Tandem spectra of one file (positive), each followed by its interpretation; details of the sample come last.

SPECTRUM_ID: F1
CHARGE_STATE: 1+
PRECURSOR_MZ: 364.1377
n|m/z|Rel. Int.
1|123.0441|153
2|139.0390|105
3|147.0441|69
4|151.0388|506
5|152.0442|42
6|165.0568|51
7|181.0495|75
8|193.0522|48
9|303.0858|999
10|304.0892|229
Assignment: Best ion formula, uncertain: C18H22NO7+. (p = 0.53). It comes off at 1.0 min.
Annotated peaks: 303.0858 C16H15O6+ (loss of C2H7NO) | 181.0495 C9H9O4+ (loss of C9H13NO3) | 151.0388 C8H7O3+ | 147.0441 C9H7O2+ | 139.0390 C7H7O3+ | 123.0441 C7H7O2+

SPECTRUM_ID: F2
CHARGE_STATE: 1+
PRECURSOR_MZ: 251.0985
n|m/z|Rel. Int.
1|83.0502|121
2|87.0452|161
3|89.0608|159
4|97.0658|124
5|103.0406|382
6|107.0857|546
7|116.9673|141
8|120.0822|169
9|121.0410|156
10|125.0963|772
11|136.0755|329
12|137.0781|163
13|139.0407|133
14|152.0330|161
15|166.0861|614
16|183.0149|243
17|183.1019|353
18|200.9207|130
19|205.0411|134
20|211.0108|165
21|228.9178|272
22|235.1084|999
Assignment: Low-mass fragments fit 125.0963 C8H13O+. It comes off at 1.0 min.

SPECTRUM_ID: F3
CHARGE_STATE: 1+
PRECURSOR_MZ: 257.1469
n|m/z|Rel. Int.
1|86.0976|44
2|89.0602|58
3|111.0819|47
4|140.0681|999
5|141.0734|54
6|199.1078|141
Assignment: The ion is C10H22N2NaO4+. A better scan would help confirm this. (p = 0.94). It comes off at 1.1 min.
Annotated peaks: 140.0681 C5H11NNaO2+ (loss of C5H11NO2) | 89.0602 C4H9O2+ (loss of C6H13N2NaO2)

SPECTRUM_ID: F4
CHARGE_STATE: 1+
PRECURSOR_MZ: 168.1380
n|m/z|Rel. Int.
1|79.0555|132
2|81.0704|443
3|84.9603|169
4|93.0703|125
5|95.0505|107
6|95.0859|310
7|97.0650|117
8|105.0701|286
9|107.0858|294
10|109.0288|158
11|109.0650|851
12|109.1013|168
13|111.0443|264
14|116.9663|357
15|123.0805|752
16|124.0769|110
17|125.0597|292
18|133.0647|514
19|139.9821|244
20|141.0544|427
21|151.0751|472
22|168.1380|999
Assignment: Ion C10H18NO+, likely [M+NH4]+ of C10H14O; structure open. It comes off at 1.2 min.

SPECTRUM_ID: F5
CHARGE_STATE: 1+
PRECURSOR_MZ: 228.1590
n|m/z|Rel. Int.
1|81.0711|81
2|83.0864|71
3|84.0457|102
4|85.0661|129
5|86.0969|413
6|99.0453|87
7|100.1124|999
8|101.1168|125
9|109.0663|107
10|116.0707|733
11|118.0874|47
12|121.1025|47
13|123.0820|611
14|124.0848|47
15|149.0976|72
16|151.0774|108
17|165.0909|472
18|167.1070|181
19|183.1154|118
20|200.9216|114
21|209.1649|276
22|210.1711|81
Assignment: Ion C12H22NO3+, likely [M+H]+ of C12H21NO3; structure open. A better scan would help confirm this. (p = 0.70). It comes off at 1.3 min.
Annotated peaks: 167.1070 C10H15O2+ (loss of C2H7NO) | 165.0909 C10H13O2+ (loss of C2H9NO) | 116.0707 C5H10NO2+ (loss of C7H12O) | 100.1124 C6H14N+ (loss of C6H8O3) | 86.0969 C5H12N+ (loss of C7H10O3) | 83.0864 C6H11+ (loss of C6H11NO3)

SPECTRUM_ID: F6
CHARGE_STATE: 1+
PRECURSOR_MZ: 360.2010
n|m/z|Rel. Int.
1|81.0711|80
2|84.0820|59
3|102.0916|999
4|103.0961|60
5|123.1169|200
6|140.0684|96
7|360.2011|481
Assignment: Ranked ion formulas (unconfirmed): C17H30NO7+ 0.11. Low-mass fragments fit 123.1169 C9H15+, 102.0916 C5H12NO+. It comes off at 1.4 min.

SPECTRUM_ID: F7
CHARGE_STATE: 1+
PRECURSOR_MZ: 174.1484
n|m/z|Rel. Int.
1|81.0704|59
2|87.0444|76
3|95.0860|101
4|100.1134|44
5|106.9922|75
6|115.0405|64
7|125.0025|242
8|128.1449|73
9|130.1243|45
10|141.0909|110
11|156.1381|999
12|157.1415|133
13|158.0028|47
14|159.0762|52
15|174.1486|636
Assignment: Ion C9H20NO2+, likely [M+H]+ of C9H19NO2; structure open. (p = 0.88). It comes off at 1.5 min.
Annotated peaks: 174.1486 precursor | 156.1381 C9H18NO+ (loss of H2O) | 95.0860 C7H11+ (loss of C2H9NO2) | 87.0444 C4H7O2+ (loss of C5H13N) | 81.0704 C6H9+ (loss of C3H11NO2)

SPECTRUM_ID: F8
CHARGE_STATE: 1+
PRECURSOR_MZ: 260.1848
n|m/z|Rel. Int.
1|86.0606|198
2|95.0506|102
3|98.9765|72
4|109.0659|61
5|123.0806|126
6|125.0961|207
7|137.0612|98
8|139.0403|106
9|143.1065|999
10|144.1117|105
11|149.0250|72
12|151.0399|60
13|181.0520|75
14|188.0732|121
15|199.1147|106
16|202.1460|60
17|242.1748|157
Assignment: Ion C13H26NO4+, likely [M+NH4]+ of C13H22O4; structure open. A better scan would help confirm this. (p = 0.75). It comes off at 1.6 min.
Annotated peaks: 242.1748 C13H24NO3+ (loss of H2O) | 143.1065 C8H15O2+ (loss of C5H11NO2) | 125.0961 C8H13O+ (loss of C5H13NO3) | 123.0806 C8H11O+ (loss of C5H15NO3) | 109.0659 C7H9O+ (loss of C6H17NO3)

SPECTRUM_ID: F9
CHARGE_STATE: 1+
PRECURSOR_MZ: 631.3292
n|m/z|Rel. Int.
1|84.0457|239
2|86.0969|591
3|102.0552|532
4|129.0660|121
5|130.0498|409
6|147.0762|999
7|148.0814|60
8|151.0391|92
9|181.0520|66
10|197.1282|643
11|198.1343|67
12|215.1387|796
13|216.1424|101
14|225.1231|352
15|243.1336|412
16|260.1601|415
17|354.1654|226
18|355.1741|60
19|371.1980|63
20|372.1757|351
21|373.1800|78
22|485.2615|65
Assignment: Ranked ion formulas (unconfirmed): C27H47N6O11+ 0.08. Low-mass fragments fit 147.0762 C5H11N2O3+, 130.0498 C5H8NO3+, 129.0660 C5H9N2O2+, 102.0552 C4H8NO2+, 86.0969 C5H12N+. It comes off at 2.1 min.

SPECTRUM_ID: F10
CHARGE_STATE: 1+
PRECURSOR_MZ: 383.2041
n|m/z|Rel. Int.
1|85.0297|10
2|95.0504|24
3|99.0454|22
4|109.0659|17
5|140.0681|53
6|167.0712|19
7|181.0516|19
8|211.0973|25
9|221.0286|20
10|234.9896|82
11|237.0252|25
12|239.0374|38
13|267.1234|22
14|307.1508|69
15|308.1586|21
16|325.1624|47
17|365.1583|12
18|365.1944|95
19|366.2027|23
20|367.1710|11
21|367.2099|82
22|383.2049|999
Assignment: Mass differences fit H2O to 365.1944. It comes off at 2.2 min.

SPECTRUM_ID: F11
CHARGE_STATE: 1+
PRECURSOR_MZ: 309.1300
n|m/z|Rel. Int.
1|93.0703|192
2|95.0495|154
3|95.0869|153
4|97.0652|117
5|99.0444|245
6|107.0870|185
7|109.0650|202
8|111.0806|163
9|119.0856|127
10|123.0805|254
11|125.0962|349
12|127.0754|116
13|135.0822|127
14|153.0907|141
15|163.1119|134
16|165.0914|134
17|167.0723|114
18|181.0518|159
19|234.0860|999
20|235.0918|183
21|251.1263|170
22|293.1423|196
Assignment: Low-mass fragments fit 163.1119 C11H15O+, 127.0754 C7H11O2+, 125.0962 C8H13O+, 123.0805 C8H11O+, 119.0856 C9H11+, 111.0806 C7H11O+, 109.0650 C7H9O+, 99.0444 C5H7O2+, 97.0652 C6H9O+, 95.0495 C6H7O+, 93.0703 C7H9+. It comes off at 2.3 min.

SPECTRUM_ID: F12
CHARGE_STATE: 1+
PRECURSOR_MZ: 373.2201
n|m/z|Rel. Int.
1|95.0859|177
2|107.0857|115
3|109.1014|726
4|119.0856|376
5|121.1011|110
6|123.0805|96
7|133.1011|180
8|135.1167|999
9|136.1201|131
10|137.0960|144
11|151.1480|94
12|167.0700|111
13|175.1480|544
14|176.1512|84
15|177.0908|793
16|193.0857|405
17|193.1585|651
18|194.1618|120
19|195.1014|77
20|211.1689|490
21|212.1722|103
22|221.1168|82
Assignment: Ion C19H33O7+, likely [M+H]+ of C19H32O7; structure open. (p = 0.95). It comes off at 2.7 min.
Candidates for C19H32O7 [M+H]+, with the chance of each: CC1=CC(=O)CC(C)(C)C1CCC(C)OC1OC(CO)C(O)C(O)C1O 12% | not listed 88%
Annotated peaks: 211.1689 C13H23O2+ (loss of C6H10O5) | 195.1014 C11H15O3+ (loss of C8H18O4) | 193.1585 C13H21O+ (loss of C6H12O6) | 193.0857 C11H13O3+ (loss of C8H20O4) | 177.0908 C11H13O2+ (loss of C8H20O5) | 175.1480 C13H19+ (loss of C6H14O7) | 167.0700 C9H11O3+ | 151.1480 C11H19+ | 137.0960 C9H13O+ | 135.1167 C10H15+ | 133.1011 C10H13+ | 123.0805 C8H11O+ | 121.1011 C9H13+ | 119.0856 C9H11+ | 109.1014 C8H13+ | 107.0857 C8H11+ | 95.0859 C7H11+

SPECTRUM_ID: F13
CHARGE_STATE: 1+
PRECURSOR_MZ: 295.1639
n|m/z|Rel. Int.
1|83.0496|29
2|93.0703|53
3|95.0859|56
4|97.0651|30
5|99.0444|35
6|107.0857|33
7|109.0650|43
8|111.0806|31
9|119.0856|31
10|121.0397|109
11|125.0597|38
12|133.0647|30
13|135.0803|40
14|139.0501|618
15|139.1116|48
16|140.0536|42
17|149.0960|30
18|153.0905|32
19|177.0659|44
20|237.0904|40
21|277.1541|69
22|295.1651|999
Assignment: Ion C15H23N2O4+, likely [M+H]+ of C15H22N2O4; structure open. (p = 0.75). It comes off at 2.8 min.
Annotated peaks: 295.1651 precursor | 277.1541 C15H21N2O3+ (loss of H2O) | 177.0659 C9H9N2O2+ (loss of C6H14O2) | 153.0905 C9H13O2+ (loss of C6H10N2O2) | 149.0960 C10H13O+ (loss of C5H10N2O3) | 139.1116 C9H15O+ (loss of C6H8N2O3) | 139.0501 C6H7N2O2+ (loss of C9H16O2) | 135.0803 C9H11O+ (loss of C6H12N2O3) | 133.0647 C9H9O+ (loss of C6H14N2O3) | 125.0597 C7H9O2+ (loss of C8H14N2O2) | 121.0397 C6H5N2O+ (loss of C9H18O3) | 119.0856 C9H11+ (loss of C6H12N2O4) | 111.0806 C7H11O+ (loss of C8H12N2O3) | 109.0650 C7H9O+ (loss of C8H14N2O3) | 107.0857 C8H11+ (loss of C7H12N2O4) | 99.0444 C5H7O2+ (loss of C10H16N2O2) | 97.0651 C6H9O+ (loss of C9H14N2O3) | 95.0859 C7H11+ | 93.0703 C7H9+ | 83.0496 C5H7O+

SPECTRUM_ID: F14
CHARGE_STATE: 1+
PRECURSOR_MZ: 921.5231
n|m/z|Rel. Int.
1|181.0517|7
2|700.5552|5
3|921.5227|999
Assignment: Best ion formula, uncertain: C40H82NaO21+. This ion alone may not settle the call. It comes off at 2.9 min.

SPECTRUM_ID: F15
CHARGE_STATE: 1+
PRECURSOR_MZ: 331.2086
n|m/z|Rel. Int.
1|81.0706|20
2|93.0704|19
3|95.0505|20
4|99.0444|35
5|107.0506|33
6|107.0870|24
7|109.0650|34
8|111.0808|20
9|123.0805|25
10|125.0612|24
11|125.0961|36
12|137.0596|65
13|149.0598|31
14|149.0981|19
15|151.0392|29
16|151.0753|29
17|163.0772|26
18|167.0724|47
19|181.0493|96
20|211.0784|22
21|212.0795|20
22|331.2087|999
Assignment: Low-mass fragments fit 125.0961 C8H13O+, 123.0805 C8H11O+, 111.0808 C7H11O+, 109.0650 C7H9O+, 99.0444 C5H7O2+, 93.0704 C7H9+, 81.0706 C6H9+. It comes off at 2.9 min.

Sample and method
Source given for the study: environmental samples
Mass spectrometer: Q Exactive
Material: surface swab
Setting: roommates apartment
Extract: 50% ethanol swab
Study: MS Human Habitat Group 4
Keywords: Room, floor, furniture, environment
